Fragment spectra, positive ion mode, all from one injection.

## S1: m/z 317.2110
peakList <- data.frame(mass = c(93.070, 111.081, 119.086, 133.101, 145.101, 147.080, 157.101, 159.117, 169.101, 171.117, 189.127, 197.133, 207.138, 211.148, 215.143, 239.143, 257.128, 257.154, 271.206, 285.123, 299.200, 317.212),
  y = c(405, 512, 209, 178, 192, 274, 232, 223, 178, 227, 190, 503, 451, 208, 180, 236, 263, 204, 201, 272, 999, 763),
  annotation = c("C7H9+", "C7H11O+", "C9H11+ (loss of C11H18O3)", "C10H13+ (loss of C10H16O3)", "C11H13+ (loss of C9H16O3)", "C10H11O+ (loss of C10H18O2)", "C12H13+ (loss of C8H16O3)", "C12H15+ (loss of C8H14O3)", "C13H13+ (loss of C7H16O3)", "C13H15+ (loss of C7H14O3)", "C13H17O+ (loss of C7H12O2)", "C15H17+ (loss of C5H12O3)", "C13H19O2+ (loss of C7H10O)", "C16H19+ (loss of C4H10O3)", "C15H19O+ (loss of C5H10O2)", "C17H19O+ (loss of C3H10O2)", NA, "C17H21O2+ (loss of C3H8O)", "C19H27O+ (loss of CH2O2)", NA, NA, "precursor"))
-> Ion formula C20H29O3+; adduct and structure open. Estimated probability 1.00. Elutes at 422 s.

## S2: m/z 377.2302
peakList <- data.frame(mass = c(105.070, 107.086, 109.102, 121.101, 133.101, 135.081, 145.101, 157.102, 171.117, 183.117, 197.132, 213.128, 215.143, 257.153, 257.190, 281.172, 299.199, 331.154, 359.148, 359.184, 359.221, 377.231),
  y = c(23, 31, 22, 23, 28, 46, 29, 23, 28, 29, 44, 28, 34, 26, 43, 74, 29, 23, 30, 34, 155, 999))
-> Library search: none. Formula: undetermined. Mass differences fit H2O to 359.221. Fragments with one fitting formula: 171.117 C13H15+, 157.102 C12H13+, 145.101 C11H13+, 135.081 C9H11O+, 133.101 C10H13+, 121.101 C9H13+, 109.102 C8H13+, 107.086 C8H11+, 105.070 C8H9+. Elutes at 399 s.

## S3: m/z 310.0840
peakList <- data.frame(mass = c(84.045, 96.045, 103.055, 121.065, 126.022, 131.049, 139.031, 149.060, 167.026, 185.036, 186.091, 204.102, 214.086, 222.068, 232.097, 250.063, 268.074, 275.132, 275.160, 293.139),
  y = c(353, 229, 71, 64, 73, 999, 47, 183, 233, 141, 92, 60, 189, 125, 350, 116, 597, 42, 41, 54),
  annotation = c("C4H6NO+", "C5H6NO+", "C8H7+", "C8H9O+ (loss of C7H8ClNO3)", NA, "C9H7O+ (loss of C6H10ClNO3)", "C8H8Cl+ (loss of C7H9NO4)", "C9H9O2+ (loss of C6H8ClNO2)", "C9H8ClO+ (loss of C6H9NO3)", "C9H10ClO2+ (loss of C6H7NO2)", "C12H12NO+ (loss of C3H5ClO3)", "C12H14NO2+ (loss of C3H3ClO2)", "C13H12NO2+ (loss of C2H5ClO2)", "C12H13ClNO+ (loss of C3H4O3)", "C13H14NO3+ (loss of C2H3ClO)", "C13H13ClNO2+ (loss of C2H4O2)", "C13H15ClNO3+ (loss of C2H2O)", NA, NA, NA))
-> Ion formula probably C15H17ClNO4+. Estimated probability 0.71. Elutes at 401 s.

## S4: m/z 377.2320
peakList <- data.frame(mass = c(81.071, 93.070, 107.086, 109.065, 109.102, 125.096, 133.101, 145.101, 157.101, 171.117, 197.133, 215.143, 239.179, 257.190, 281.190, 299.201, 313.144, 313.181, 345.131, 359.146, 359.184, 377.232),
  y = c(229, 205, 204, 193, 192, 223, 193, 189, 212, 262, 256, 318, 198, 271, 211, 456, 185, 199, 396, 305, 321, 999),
  annotation = c("C6H9+", "C7H9+", "C8H11+", "C7H9O+", "C8H13+", "C8H13O+", "C10H13+", "C11H13+", "C12H13+", "C13H15+", "C15H17+ (loss of C7H16O5)", "C15H19O+ (loss of C7H14O4)", "C18H23+ (loss of C4H10O5)", "C18H25O+ (loss of C4H8O4)", "C20H25O+ (loss of C2H8O4)", "C20H27O2+ (loss of C2H6O3)", NA, "C20H25O3+ (loss of C2H8O2)", NA, NA, NA, "precursor"))
-> Ion C22H33O5+, likely [M+H]+ of C22H32O5; structure open. Estimated probability 0.87. Elutes at 410 s.

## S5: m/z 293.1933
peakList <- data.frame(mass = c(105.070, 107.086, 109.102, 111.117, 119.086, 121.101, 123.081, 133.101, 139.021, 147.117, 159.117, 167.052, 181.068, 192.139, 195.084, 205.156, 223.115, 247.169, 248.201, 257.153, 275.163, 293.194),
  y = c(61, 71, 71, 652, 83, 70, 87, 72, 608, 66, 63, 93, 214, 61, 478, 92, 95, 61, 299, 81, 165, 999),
  annotation = c("C8H9+ (loss of C10H20OS)", "C8H11+ (loss of C10H18OS)", "C8H13+ (loss of C10H16OS)", "C8H15+ (loss of C10H14OS)", "C9H11+ (loss of C9H18OS)", "C9H13+ (loss of C9H16OS)", "C8H11O+ (loss of C10H18S)", "C10H13+ (loss of C8H16OS)", "C7H7OS+ (loss of C11H22)", "C11H15+ (loss of C7H14OS)", "C12H15+ (loss of C6H14OS)", "C9H11OS+ (loss of C9H18)", "C10H13OS+ (loss of C8H16)", NA, "C11H15OS+ (loss of C7H14)", NA, "C13H19OS+ (loss of C5H10)", NA, NA, NA, NA, "precursor"))
-> Ion formula C18H29OS+; adduct and structure open. A better scan would help confirm this. Estimated probability 0.96. Elutes at 456 s.

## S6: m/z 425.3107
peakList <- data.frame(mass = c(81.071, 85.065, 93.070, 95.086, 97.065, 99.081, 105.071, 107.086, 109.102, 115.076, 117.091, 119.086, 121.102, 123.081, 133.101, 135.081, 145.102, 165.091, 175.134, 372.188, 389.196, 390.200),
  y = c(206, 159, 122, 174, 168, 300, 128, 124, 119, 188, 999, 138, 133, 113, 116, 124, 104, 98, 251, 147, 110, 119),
  annotation = c("C6H9+", "C5H9O+", "C7H9+", "C7H11+", "C6H9O+", "C6H11O+", "C8H9+", "C8H11+", "C8H13+", "C6H11O2+", "C6H13O2+", "C9H11+", "C9H13+", "C8H11O+", "C10H13+", "C9H11O+", "C11H13+", "C10H13O2+", NA, NA, NA, NA))
-> Likely PPG (7), CC(O)COC(C)COC(C)COC(C)COC(C)COC(C)COC(C)CO or a close isomer (C21H44O8, [M+H]+). Likely class: Organooxygen compounds. Estimated probability 0.79. Elutes at 428 s.
Possible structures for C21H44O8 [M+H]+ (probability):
- PPG (7), CC(O)COC(C)COC(C)COC(C)COC(C)COC(C)COC(C)CO 29%
- CC(O)COCC(C)OCC(C)OCC(C)OCC(C)OCC(C)OCC(C)O 5%
- OCCCOCCCOCCCOCCCOCCCOCCCOCCCO 4%
- none of these 62%

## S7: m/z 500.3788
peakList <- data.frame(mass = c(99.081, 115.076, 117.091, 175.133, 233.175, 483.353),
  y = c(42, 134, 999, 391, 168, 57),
  annotation = c("C6H11O+", "C6H11O2+", "C6H13O2+", "C9H19O3+", "C12H25O4+", "C24H51O9+ (loss of NH3)"))
-> Likely PPG (8), CC(O)COC(C)COC(C)COC(C)COC(C)COC(C)COC(C)COC(C)CO (C24H50O9, [M+NH4]+). Likely class: Organooxygen compounds. Estimated probability 0.77. Elutes at 468 s.
Possible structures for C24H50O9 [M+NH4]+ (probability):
- PPG (8), CC(O)COC(C)COC(C)COC(C)COC(C)COC(C)COC(C)COC(C)CO 77%
- OCCCOCCCOCCCOCCCOCCCOCCCOCCCOCCCO 5%
- CC(O)COC(C)COC(C)COC(C)COCC(C)OCC(C)OCC(C)OCC(C)O 4%
- none of these 14%

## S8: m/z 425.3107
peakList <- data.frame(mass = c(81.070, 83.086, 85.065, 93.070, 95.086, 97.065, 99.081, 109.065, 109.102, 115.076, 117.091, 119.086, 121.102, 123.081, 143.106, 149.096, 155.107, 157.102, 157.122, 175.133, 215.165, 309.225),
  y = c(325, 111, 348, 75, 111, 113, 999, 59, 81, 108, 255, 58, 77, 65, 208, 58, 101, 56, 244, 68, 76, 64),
  annotation = c("C6H9+", "C6H11+", "C5H9O+", "C7H9+", "C7H11+", "C6H9O+", "C6H11O+", "C7H9O+", "C8H13+", "C6H11O2+", "C6H13O2+", "C9H11+", "C9H13+", "C8H11O+", "C8H15O2+", "C10H13O+", "C9H15O2+", "C12H13+", "C9H17O2+", "C9H19O3+", "C12H23O3+", NA))
-> Ion C21H45O8+, likely [M+H]+ of C21H44O8; structure open. Estimated probability 0.87. Elutes at 438 s.

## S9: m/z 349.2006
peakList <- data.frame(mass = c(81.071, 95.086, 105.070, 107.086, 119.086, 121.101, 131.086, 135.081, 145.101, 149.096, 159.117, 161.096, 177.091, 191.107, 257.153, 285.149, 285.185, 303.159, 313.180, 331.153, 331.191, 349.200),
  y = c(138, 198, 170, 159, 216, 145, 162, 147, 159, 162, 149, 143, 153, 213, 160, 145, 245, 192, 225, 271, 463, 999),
  annotation = c("C6H9+", "C7H11+", "C8H9+", "C8H11+", "C9H11+", "C9H13+", "C10H11+", "C9H11O+", "C11H13+", "C10H13O+", "C12H15+ (loss of C8H14O5)", "C11H13O+ (loss of C9H16O4)", "C11H13O2+ (loss of C9H16O3)", "C12H15O2+ (loss of C8H14O3)", "C17H21O2+ (loss of C3H8O3)", "C18H21O3+ (loss of C2H8O2)", "C19H25O2+ (loss of CH2O2 + H2O)", "C18H23O4+ (loss of C2H6O)", "C20H25O3+ (loss of 2 H2O)", NA, "C20H27O4+ (loss of H2O)", "precursor"))
-> Ion C20H29O5+, likely [M+H]+ of C20H28O5; structure open. Estimated probability 0.84. Elutes at 428 s.

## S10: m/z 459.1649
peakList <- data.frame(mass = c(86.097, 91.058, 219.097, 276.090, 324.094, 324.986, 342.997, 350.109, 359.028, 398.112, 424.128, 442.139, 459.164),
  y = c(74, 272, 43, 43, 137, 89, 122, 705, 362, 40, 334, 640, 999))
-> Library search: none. Formula: undetermined. Mass differences fit NH3 to 442.139, H2O + NH3 to 424.128. Fragments with one fitting formula: 86.097 C5H12N+. Elutes at 455 s.

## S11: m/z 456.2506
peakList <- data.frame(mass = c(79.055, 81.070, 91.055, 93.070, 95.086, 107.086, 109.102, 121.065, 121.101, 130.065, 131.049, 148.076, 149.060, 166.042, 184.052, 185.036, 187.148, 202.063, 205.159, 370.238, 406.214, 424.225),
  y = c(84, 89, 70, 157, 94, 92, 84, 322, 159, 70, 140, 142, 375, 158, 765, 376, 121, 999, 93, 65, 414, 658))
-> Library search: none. Formula candidates: C23H39NO6P+ (100% of fragment height). The first would be C23H38NO6P as [M+H]+. Assuming C23H39NO6P+: fragment formulas: 424.225 C22H35NO5P+, 406.214 C22H33NO4P+, 370.238 C23H32NO3+, 205.159 C14H21O+, 202.063 C8H13NO3P+, 187.148 C14H19+, 185.036 C8H10O3P+, 149.060 C9H9O2+, 148.076 C9H10NO+, 131.049 C9H7O+, 130.065 C9H8N+, 121.101 C9H13+, 121.065 C8H9O+, 109.102 C8H13+, 107.086 C8H11+, 95.086 C7H11+, 93.070 C7H9+, 91.055 C7H7+, 81.070 C6H9+, 79.055 C6H7+. Mass differences fit CH4O to 424.225. Elutes at 471 s.

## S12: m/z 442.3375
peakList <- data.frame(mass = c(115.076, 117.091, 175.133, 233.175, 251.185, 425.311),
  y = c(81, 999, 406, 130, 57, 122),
  annotation = c("C6H11O2+", "C6H13O2+", "C9H19O3+", "C12H25O4+", "C12H27O5+ (loss of C9H21NO3)", "C21H45O8+ (loss of NH3)"))
-> Likely PPG (7), CC(O)COC(C)COC(C)COC(C)COC(C)COC(C)COC(C)CO (C21H44O8, [M+NH4]+). Estimated probability 0.76. Elutes at 421 s.
Possible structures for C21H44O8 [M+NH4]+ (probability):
- PPG (7), CC(O)COC(C)COC(C)COC(C)COC(C)COC(C)COC(C)CO 76%
- CC(O)COCC(C)OCC(C)OCC(C)OCC(C)OCC(C)OCC(C)O 4%
- none of these 20%

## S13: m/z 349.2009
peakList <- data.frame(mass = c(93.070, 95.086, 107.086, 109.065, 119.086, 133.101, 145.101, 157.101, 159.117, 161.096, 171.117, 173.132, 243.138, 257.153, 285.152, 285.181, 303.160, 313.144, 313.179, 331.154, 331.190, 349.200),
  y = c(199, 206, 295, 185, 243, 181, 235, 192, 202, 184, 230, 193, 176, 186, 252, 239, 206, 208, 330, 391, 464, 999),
  annotation = c("C7H9+", "C7H11+", "C8H11+", "C7H9O+", "C9H11+", "C10H13+", "C11H13+", "C12H13+ (loss of C8H16O5)", "C12H15+ (loss of C8H14O5)", "C11H13O+ (loss of C9H16O4)", "C13H15+ (loss of C7H14O5)", "C13H17+ (loss of C7H12O5)", "C16H19O2+ (loss of C4H10O3)", NA, NA, NA, "C18H23O4+ (loss of C2H6O)", NA, NA, NA, "C20H27O4+ (loss of H2O)", "precursor"))
-> Ion C20H29O5+, likely [M+H]+ of C20H28O5; structure open. Estimated probability 0.87. Elutes at 402 s.

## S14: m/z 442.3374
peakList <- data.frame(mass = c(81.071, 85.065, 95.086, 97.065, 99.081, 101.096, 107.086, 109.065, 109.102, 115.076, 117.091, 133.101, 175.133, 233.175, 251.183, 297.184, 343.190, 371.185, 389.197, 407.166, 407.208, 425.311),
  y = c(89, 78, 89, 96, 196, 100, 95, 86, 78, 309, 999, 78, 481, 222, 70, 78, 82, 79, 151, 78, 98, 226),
  annotation = c("C6H9+", "C5H9O+", "C7H11+", "C6H9O+", "C6H11O+", "C6H13O+", "C8H11+", "C7H9O+", "C8H13+", "C6H11O2+", "C6H13O2+", "C10H13+", "C9H19O3+", "C12H25O4+", NA, NA, NA, NA, NA, NA, NA, "C21H45O8+ (loss of NH3)"))
-> Likely PPG (7), CC(O)COC(C)COC(C)COC(C)COC(C)COC(C)COC(C)CO or a close isomer (C21H44O8, [M+NH4]+). Estimated probability 0.76. Elutes at 433 s.
Possible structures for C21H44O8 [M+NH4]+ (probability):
- PPG (7), CC(O)COC(C)COC(C)COC(C)COC(C)COC(C)COC(C)CO 24%
- CC(O)COCC(C)OCC(C)OCC(C)OCC(C)OCC(C)OCC(C)O 3%
- OCCCOCCCOCCCOCCCOCCCOCCCOCCCO 3%
- none of these 70%

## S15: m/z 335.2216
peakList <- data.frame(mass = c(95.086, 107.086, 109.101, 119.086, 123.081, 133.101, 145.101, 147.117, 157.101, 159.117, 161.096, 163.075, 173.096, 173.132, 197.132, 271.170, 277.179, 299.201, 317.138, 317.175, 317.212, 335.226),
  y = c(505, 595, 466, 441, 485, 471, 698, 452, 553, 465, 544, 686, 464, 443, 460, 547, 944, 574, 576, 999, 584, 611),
  annotation = c("C7H11+", "C8H11+", "C8H13+", "C9H11+", "C8H11O+", "C10H13+", "C11H13+ (loss of C9H18O4)", "C11H15+ (loss of C9H16O4)", "C12H13+ (loss of C8H18O4)", "C12H15+ (loss of C8H16O4)", "C11H13O+ (loss of C9H18O3)", "C10H11O2+ (loss of C10H20O2)", "C12H13O+ (loss of C8H18O3)", "C13H17+ (loss of C7H14O4)", NA, "C18H23O2+ (loss of C2H8O2)", "C17H25O3+ (loss of C3H6O)", "C20H27O2+ (loss of 2 H2O)", NA, NA, "C20H29O3+ (loss of H2O)", "precursor"))
-> Ion C20H31O4+, likely [M+H]+ of C20H30O4; structure open. Estimated probability 0.84. Elutes at 390 s.
Possible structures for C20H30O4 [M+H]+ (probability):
- CC(C)C1(O)C=C2C(=O)CC3C(C)(C(=O)O)CCCC3(C)C2CC1 7%
- C=C1CC=C2C(C=C(C)CCC3OC3(C)CCC1O)OCC2(C)O 3%
- none of these 90%

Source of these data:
Source given for the study: environmental samples
MS platform: Q Exactive
Extract: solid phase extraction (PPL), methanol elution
Method: C18 reverse phase, Q Exactive
Depth (m): 10
Material: seawater dissolved organic matter
Setting: nearshore
Dataset: DOM samples from Aruba 2019
Keywords: dissolved organic matter
